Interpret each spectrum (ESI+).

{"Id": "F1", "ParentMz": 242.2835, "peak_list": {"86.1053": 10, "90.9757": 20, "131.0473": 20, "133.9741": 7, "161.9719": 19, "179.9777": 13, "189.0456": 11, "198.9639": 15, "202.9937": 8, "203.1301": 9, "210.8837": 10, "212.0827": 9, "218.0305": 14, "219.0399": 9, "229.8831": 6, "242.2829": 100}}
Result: Ion formula probably C16H36N+. A better scan would help confirm this. Retention time: 12.7 min.

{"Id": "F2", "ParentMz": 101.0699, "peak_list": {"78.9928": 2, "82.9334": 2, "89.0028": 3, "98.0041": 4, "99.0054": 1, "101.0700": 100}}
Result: Ion formula probably C4H9N2O+. A better scan would help confirm this. Retention time: 12.8 min.

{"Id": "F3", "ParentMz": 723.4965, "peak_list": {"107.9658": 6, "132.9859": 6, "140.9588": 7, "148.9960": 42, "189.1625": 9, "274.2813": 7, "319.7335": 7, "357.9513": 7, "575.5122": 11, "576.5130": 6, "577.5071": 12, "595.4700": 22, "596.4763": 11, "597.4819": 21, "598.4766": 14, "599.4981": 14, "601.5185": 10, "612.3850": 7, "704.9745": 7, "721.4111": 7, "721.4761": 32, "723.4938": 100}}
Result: Ion formula probably C41H72O8P+. The call may need more than this one scan. Retention time: 12.9 min.

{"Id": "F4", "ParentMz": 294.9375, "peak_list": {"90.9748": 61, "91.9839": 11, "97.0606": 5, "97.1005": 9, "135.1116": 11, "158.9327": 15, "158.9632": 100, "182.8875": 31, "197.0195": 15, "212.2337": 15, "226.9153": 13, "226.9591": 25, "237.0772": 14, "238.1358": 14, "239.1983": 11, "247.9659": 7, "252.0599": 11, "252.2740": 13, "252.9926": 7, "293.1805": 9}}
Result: No confident formula. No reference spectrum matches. Retention time: 13.3 min.

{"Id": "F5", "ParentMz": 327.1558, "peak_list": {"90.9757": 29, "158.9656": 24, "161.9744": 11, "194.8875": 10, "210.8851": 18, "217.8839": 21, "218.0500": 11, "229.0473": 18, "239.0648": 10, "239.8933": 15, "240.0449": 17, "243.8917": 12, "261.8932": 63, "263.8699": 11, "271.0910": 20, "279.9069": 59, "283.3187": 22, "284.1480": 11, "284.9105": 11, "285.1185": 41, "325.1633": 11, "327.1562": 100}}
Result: Ion formula probably C20H23O4+. A better scan would help confirm this. Much of the strong signal is not assigned to this ion. Retention time: 13.0 min.

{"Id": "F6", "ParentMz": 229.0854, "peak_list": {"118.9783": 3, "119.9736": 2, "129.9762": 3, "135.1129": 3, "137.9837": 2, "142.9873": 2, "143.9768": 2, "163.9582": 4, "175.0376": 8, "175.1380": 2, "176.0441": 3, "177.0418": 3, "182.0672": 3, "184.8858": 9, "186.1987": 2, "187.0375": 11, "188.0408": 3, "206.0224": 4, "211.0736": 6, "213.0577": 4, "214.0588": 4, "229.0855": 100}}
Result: Composition C14H13O3+; not identified further. Retention time: 12.7 min.

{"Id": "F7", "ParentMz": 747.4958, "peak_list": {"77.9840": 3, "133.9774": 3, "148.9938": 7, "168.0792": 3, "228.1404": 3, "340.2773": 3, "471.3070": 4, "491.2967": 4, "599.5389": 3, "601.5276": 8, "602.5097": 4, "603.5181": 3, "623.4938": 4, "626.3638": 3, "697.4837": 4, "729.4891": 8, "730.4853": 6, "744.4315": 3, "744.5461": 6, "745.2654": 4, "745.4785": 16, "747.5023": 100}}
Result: Precursor loses H2O to 729.4891. No confident formula. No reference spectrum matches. Retention time: 12.7 min.

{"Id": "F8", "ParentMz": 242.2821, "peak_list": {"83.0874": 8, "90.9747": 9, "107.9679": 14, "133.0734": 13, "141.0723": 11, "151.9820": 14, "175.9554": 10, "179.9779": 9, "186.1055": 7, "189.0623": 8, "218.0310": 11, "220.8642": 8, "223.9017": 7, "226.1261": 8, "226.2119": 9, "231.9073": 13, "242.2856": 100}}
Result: Ion formula probably C16H36N+. A better scan would help confirm this. Retention time: 13.5 min.

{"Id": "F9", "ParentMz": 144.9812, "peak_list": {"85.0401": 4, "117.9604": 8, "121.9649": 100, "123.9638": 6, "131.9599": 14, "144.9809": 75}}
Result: Likely inorganic or metal-containing ion. Estimated probability 0.80. Retention time: 12.8 min.

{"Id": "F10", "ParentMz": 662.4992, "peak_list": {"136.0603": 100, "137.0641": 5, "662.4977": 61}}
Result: Ion formula probably C40H64N5O3+. A better scan would help confirm this. Estimated probability 0.72. Retention time: 13.0 min.
Ranked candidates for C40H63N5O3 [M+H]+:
adenosylhopane, CC(CCC1OC(n2cnc3c(N)ncnc32)C(O)C1O)C1CCC2(C)C1CCC1(C)C2CCC2C3(C)CCCC(C)(C)C3CCC21C, p=24%
CC(CCC1OC(n2cnc3c(N)ncnc32)C(O)C1O)C1CC2CCC3(C)C(CCC4C5(C)CCCC(C)(C)C5CCC43C)C2(C)C1, p=9%
none of these, p=67%
Peaks:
662.4977 = precursor
136.0603 = C5H6N5+

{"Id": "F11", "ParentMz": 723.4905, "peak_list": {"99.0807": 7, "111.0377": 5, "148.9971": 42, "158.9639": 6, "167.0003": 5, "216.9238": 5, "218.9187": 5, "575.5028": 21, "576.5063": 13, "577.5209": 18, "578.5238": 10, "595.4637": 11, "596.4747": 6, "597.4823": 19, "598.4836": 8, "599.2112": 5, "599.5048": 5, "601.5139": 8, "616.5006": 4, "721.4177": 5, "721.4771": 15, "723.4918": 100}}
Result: [M+Na]+ of C39H73O8P; a weak lead is 1-palmitoyl-2-linoleoyl-glycero-3-phosphoethanol, CCCCCC=CCC=CCCCCCCCC(=O)OC(COC(=O)CCCCCCCCCCCCCCC)COP(=O)(O)OCC or something close to it. Estimated probability 0.58. Retention time: 13.3 min.
Ranked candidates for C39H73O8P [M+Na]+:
1-palmitoyl-2-linoleoyl-glycero-3-phosphoethanol, CCCCCC=CCC=CCCCCCCCC(=O)OC(COC(=O)CCCCCCCCCCCCCCC)COP(=O)(O)OCC, p=43%
CCCCCC=CCC=CCCCCCCCC(=O)OC(COC(=O)C(C)CCCCCCCCCCCCC)COP(=O)(O)OCC, p=3%
none of these, p=54%
Peaks:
723.4918 = precursor
601.5139 = C37H70NaO4+ (C2H3O4P lost)
599.5048 = C37H68NaO4+ (C2H5O4P lost)
148.9971 = C2H7NaO4P+
99.0807 = C6H11O+

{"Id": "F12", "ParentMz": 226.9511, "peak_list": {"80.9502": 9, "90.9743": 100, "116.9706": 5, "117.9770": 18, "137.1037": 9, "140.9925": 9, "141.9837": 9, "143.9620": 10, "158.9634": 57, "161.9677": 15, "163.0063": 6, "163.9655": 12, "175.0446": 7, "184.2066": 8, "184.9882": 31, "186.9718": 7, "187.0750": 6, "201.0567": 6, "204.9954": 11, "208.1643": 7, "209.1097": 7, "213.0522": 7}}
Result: Likely inorganic or metal-containing ion. A better scan would help confirm this. Estimated probability 0.78. Retention time: 13.4 min.

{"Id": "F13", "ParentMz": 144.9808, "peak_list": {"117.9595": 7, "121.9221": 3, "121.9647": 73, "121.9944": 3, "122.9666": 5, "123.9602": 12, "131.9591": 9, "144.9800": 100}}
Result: Likely inorganic or metal-containing ion. Estimated probability 0.80. Retention time: 13.4 min.

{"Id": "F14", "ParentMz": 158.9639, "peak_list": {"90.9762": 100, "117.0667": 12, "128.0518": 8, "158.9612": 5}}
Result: Probably not a sample metabolite as such: salt cluster ion, C2H2O4Na3+. A better scan would help confirm this. Estimated probability 0.95. Retention time: 13.0 min.

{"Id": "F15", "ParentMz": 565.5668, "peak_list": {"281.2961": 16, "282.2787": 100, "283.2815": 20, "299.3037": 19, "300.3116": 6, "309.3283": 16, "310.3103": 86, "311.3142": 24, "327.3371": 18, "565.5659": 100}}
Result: Likely N-[2-(hexadecanoylamino)ethyl]octadecanamide, CCCCCCCCCCCCCCCCCC(=O)NCCNC(=O)CCCCCCCCCCCCCCC or a close isomer (C36H72N2O2, [M+H]+). Estimated probability 0.72. Retention time: 13.1 min.
Ranked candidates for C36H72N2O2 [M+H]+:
N-[2-(hexadecanoylamino)ethyl]octadecanamide, CCCCCCCCCCCCCCCCCC(=O)NCCNC(=O)CCCCCCCCCCCCCCC, p=72%
none of these, p=28%
Peaks:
565.5659 = precursor
327.3371 = C20H43N2O+
310.3103 = C20H40NO+
309.3283 = C20H41N2+
299.3037 = C18H39N2O+
282.2787 = C18H36NO+
281.2961 = C18H37N2+

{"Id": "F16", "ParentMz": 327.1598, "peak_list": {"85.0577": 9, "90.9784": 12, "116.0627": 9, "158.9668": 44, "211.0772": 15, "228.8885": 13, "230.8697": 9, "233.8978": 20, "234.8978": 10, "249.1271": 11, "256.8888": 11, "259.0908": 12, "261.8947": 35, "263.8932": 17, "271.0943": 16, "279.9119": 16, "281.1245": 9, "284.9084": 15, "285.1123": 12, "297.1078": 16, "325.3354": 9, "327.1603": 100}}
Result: Ion formula probably C20H23O4+. A better scan would help confirm this. Much of the strong signal is not assigned to this ion. Retention time: 12.9 min.

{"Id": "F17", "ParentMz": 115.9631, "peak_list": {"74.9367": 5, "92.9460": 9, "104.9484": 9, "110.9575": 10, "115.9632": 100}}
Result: Likely inorganic or metal-containing ion. A better scan would help confirm this. Estimated probability 0.78. Retention time: 12.8 min.

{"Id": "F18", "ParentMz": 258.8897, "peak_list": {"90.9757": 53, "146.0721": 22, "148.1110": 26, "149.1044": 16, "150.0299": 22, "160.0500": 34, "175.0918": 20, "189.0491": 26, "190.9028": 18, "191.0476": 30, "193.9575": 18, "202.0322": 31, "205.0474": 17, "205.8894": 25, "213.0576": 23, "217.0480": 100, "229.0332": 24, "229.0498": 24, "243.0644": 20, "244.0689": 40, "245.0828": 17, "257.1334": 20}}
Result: Probably not a sample metabolite as such: salt cluster ion, CH5O4Cl2Na3K+. A better scan would help confirm this. Estimated probability 0.94. Retention time: 13.2 min.

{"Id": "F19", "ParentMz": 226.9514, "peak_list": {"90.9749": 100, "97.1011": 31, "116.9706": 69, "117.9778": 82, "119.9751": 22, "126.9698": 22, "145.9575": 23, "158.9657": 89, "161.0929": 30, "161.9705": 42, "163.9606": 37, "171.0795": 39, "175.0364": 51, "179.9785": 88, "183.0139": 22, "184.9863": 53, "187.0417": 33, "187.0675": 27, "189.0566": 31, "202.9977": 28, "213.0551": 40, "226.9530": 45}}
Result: Likely inorganic or metal-containing ion. A better scan would help confirm this. Estimated probability 0.78. Retention time: 13.0 min.

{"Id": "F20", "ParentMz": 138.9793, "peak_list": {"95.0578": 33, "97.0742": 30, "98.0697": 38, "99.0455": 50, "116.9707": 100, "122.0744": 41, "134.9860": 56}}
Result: Likely inorganic or metal-containing ion. A better scan would help confirm this. Estimated probability 0.51. Retention time: 12.8 min.

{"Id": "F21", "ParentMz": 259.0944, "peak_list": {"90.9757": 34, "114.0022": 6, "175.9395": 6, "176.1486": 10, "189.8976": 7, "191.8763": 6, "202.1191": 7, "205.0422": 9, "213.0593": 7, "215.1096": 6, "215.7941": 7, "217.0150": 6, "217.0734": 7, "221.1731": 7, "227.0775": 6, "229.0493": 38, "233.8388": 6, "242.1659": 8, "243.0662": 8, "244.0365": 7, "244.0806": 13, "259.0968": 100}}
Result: Composition C15H15O4+; not identified further. A better scan would help confirm this. Retention time: 13.2 min.

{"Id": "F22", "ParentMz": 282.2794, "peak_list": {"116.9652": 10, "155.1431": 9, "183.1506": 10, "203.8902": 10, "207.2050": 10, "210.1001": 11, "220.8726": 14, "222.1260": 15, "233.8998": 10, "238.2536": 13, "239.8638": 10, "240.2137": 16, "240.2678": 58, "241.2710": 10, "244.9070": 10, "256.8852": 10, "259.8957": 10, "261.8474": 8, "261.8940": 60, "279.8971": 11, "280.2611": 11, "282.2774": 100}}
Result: Ion formula probably C18H36NO+. Retention time: 12.8 min.

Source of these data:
Organism or sample type: Citrus sinensis
Mass spectrometer: maXis 4G
Preparation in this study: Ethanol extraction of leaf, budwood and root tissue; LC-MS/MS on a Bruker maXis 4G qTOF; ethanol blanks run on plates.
Health: Survivor
Setting: orchard grove
Strain: Hamlin scion
Material: Roots
Extract: ethanol
Disease rating: 1.5
Genotype: rootstock Swingle
Dataset: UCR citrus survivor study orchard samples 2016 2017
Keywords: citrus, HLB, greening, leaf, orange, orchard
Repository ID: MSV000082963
